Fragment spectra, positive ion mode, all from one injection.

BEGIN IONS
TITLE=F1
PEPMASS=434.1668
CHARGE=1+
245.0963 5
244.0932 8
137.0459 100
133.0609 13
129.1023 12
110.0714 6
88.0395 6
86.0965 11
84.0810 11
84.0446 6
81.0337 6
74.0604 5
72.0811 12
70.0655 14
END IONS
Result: Ranked ion formulas (unconfirmed): C19H24N5O7+ (score 0.53, explains 97%). Top candidate: [M+H]+ of C19H23N5O7. Under C19H24N5O7+: main product ions: 244.0932 C9H14N3O5+, 137.0459 C5H5N4O+, 133.0609 C4H9N2O3+, 129.1023 C6H13N2O+, 110.0714 C5H8N3+, 88.0395 C3H6NO2+, 86.0965 C5H12N+, 84.0810 C5H10N+, 84.0446 C4H6NO+, 81.0337 C5H5O+, 74.0604 C3H8NO+, 72.0811 C4H10N+, 70.0655 C4H8N+. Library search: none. RT = 25 s

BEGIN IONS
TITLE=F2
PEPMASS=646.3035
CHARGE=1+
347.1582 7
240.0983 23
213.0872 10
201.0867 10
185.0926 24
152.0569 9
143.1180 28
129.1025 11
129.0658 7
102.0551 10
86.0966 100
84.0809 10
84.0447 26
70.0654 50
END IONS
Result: By mass alone: 143.1180 C7H15N2O+, 129.1025 C6H13N2O+, 129.0658 C5H9N2O2+, 102.0551 C4H8NO2+, 86.0966 C5H12N+, 84.0809 C5H10N+, 84.0447 C4H6NO+, 70.0654 C4H8N+. Often a marker: 86.0966 (leucine or isoleucine immonium), 84.0447 (glutamate or glutamine fragment), 70.0654 (proline immonium); isomers are possible. Formula: undetermined. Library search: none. RT = 82 s

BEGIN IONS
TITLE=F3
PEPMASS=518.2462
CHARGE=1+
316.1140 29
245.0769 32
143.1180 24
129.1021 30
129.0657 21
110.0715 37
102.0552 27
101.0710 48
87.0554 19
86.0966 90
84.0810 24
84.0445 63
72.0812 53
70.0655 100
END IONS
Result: By mass alone: 143.1180 C7H15N2O+, 129.1021 C6H13N2O+, 129.0657 C5H9N2O2+, 110.0715 C5H8N3+, 102.0552 C4H8NO2+, 101.0710 C4H9N2O+, 87.0554 C3H7N2O+, 86.0966 C5H12N+, 84.0810 C5H10N+, 84.0445 C4H6NO+, 72.0812 C4H10N+, 70.0655 C4H8N+. Often a marker: 110.0715 (histidine immonium), 86.0966 (leucine or isoleucine immonium), 84.0810 (lysine or pipecolate immonium); isomers are possible. Ranked ion formulas (unconfirmed): C21H36N5O10+ (score 0.15, explains 100%). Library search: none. RT = 63 s

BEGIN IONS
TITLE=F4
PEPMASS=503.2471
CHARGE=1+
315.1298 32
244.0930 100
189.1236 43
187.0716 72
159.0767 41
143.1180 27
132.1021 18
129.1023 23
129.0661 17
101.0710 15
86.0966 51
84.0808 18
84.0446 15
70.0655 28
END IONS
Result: C20H35N6O9+; most likely C20H34N6O9 as [M+H]+. No structure assigned. Confidence 0.77. RT = 75 s.
Annotated peaks: 70.0655 C4H8N+ | 84.0446 C4H6NO+ | 84.0808 C5H10N+ | 86.0966 C5H12N+ | 101.0710 C4H9N2O+ | 129.0661 C5H9N2O2+ | 129.1023 C6H13N2O+ | 132.1021 C6H14NO2+ | 143.1180 C7H15N2O+ | 159.0767 C6H11N2O3+ | 187.0716 C7H11N2O4+ | 189.1236 C8H17N2O3+ | 244.0930 C9H14N3O5+ | 315.1298 C12H19N4O6+

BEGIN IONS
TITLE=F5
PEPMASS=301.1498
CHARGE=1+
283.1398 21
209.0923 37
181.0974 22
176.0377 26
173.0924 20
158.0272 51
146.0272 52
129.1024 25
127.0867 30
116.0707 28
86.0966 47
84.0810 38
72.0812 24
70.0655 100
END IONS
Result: C12H21N4O5+; most likely C12H20N4O5 as [M+H]+. No structure assigned. A better scan would help confirm this. Confidence 0.86. RT = 20 s.
Annotated peaks: 70.0655 C4H8N+ | 72.0812 C4H10N+ | 84.0810 C5H10N+ | 86.0966 C5H12N+ | 116.0707 C5H10NO2+ | 127.0867 C6H11N2O+ | 129.1024 C6H13N2O+ | 173.0924 C7H13N2O3+ | 181.0974 C9H13N2O2+ | 209.0923 C10H13N2O3+ loss of C2H8N2O2 | 283.1398 C12H19N4O4+ loss of H2O

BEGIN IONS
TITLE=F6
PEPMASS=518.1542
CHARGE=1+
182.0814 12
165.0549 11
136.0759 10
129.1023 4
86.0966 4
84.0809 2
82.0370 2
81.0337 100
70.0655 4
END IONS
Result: By mass alone: 136.0759 C8H10NO+, 81.0337 C5H5O+. Formula: undetermined. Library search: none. RT = 25 s

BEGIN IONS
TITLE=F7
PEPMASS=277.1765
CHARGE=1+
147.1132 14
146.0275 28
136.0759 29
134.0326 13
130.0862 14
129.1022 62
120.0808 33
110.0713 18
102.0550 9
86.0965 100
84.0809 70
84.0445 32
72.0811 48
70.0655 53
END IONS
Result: By mass alone: 147.1132 C6H15N2O2+, 130.0862 C6H12NO2+, 129.1022 C6H13N2O+, 110.0713 C5H8N3+, 102.0550 C4H8NO2+, 86.0965 C5H12N+, 84.0809 C5H10N+, 84.0445 C4H6NO+, 72.0811 C4H10N+, 70.0655 C4H8N+. Often a marker: 110.0713 (histidine immonium), 86.0965 (leucine or isoleucine immonium), 84.0809 (lysine or pipecolate immonium); isomers are possible. Ranked ion formulas (unconfirmed): C12H25N2O5+ (score 0.25, explains 87%). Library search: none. RT = 72 s

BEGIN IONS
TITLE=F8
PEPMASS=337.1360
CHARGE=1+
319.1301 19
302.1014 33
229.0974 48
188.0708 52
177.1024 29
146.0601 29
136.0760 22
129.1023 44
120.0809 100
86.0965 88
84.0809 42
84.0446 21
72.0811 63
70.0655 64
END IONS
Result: By mass alone: 136.0760 C8H10NO+, 129.1023 C6H13N2O+, 120.0809 C8H10N+, 86.0965 C5H12N+, 84.0809 C5H10N+, 84.0446 C4H6NO+, 72.0811 C4H10N+, 70.0655 C4H8N+. Often a marker: 136.0760 (tyrosine immonium), 120.0809 (phenylalanine immonium), 86.0965 (leucine or isoleucine immonium); isomers are possible. Formula: undetermined. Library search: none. RT = 58 s

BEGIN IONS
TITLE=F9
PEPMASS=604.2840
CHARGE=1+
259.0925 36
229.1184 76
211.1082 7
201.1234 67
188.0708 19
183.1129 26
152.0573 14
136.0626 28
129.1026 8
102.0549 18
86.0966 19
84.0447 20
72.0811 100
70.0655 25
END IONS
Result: Tentatively CC(C)C(NC(=O)C(N)CCC(=O)O)C(=O)NC(C(=O)NC(CCC(=O)O)C(=O)NC(CCC(=O)O)C(=O)O)C(C)C or a related isomer (C25H41N5O12, [M+H]+). Likely class: Polypeptides. Confidence 0.52. RT = 50 s.
Annotated peaks: 70.0655 C4H8N+ | 72.0811 C4H10N+ | 84.0447 C4H6NO+ | 86.0966 C5H12N+ | 102.0549 C4H8NO2+ | 129.1026 C6H13N2O+ | 136.0626 C5H6N5+ | 152.0573 C5H6N5O+ | 183.1129 C9H15N2O2+ | 188.0708 C11H10NO2+ | 201.1234 C9H17N2O3+ | 211.1082 C10H15N2O3+ | 229.1184 C10H17N2O4+ | 259.0925 C10H15N2O6+

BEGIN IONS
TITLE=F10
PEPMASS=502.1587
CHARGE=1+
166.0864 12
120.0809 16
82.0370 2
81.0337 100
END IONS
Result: By mass alone: 120.0809 C8H10N+, 81.0337 C5H5O+. Often a marker: 120.0809 (phenylalanine immonium); isomers are possible. Ranked ion formulas (unconfirmed): C20H29N3O10P+ (score 0.48, explains 93%); C25H25N3NaO7+ (score 0.34, explains 93%). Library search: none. RT = 28 s

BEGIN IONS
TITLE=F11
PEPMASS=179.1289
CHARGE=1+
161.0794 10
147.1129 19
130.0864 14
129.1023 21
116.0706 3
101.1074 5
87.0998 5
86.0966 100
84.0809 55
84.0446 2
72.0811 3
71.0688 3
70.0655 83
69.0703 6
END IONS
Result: Ion formula probably C9H15N4+. The call may need more than this one scan. Confidence 0.74. RT = 26 s.
Annotated peaks: 69.0703 C5H9+ | 70.0655 C4H8N+ | 84.0809 C5H10N+ loss of C4H5N3 | 86.0966 C5H12N+ loss of C4H3N3 | 101.1074 C5H13N2+ loss of C4H2N2

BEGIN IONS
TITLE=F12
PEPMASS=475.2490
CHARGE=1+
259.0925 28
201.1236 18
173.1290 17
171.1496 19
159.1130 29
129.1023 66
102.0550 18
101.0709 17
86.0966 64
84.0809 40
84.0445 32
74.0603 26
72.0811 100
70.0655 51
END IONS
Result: C19H35N6O8+; most likely C19H34N6O8 as [M+H]+. No structure assigned. A better scan would help confirm this. Confidence 0.72. RT = 28 s.
Annotated peaks: 70.0655 C4H8N+ | 72.0811 C4H10N+ | 74.0603 C3H8NO+ | 84.0445 C4H6NO+ | 84.0809 C5H10N+ | 86.0966 C5H12N+ | 101.0709 C4H9N2O+ | 102.0550 C4H8NO2+ | 129.1023 C6H13N2O+ | 159.1130 C7H15N2O2+ | 171.1496 C9H19N2O+ | 173.1290 C8H17N2O2+ | 201.1236 C9H17N2O3+ | 259.0925 C10H15N2O6+
Chance of each structure for C19H34N6O8 [M+H]+: 34% CC(NC(=O)C(N)CCC(N)=O)C(=O)NC(C(=O)NC(C(=O)NCC(=O)O)C(C)C)C(C)O | 66% something else

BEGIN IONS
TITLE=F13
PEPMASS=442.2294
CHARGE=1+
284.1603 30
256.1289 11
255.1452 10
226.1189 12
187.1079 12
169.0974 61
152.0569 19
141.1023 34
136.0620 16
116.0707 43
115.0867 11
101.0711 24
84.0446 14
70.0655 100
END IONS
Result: C19H32N5O7+; most likely C19H31N5O7 as [M+H]+. No structure assigned. Likely class: Polypeptides. Confidence 0.89. RT = 32 s.
Annotated peaks: 70.0655 C4H8N+ | 84.0446 C4H6NO+ | 101.0711 C4H9N2O+ | 115.0867 C5H11N2O+ | 116.0707 C5H10NO2+ | 136.0620 C5H6N5+ | 141.1023 C7H13N2O+ | 152.0569 C5H6N5O+ | 169.0974 C8H13N2O2+ | 187.1079 C8H15N2O3+ | 226.1189 C10H16N3O3+ | 255.1452 C11H19N4O3+ | 256.1289 C11H18N3O4+ | 284.1603 C13H22N3O4+

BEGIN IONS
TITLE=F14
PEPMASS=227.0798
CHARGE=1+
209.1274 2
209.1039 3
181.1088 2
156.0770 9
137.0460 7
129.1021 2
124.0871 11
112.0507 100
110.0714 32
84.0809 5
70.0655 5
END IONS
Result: By mass alone: 124.0871 C6H10N3+, 110.0714 C5H8N3+, 84.0809 C5H10N+. Often a marker: 110.0714 (histidine immonium); isomers are possible. Formula: undetermined. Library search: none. RT = 18 s

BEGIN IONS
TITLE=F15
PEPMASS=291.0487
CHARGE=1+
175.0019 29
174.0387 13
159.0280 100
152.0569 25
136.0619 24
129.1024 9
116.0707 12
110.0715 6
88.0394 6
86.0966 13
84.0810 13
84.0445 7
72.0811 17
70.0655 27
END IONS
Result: By mass alone: 136.0619 C5H6N5+, 116.0707 C5H10NO2+, 110.0715 C5H8N3+, 88.0394 C3H6NO2+, 86.0966 C5H12N+, 84.0810 C5H10N+, 84.0445 C4H6NO+, 72.0811 C4H10N+, 70.0655 C4H8N+. Often a marker: 136.0619 (protonated adenine), 70.0655 (proline immonium); isomers are possible. Ranked ion formulas (unconfirmed): C8H12N4O6P+ (score 0.19, explains 82%). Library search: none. RT = 24 s
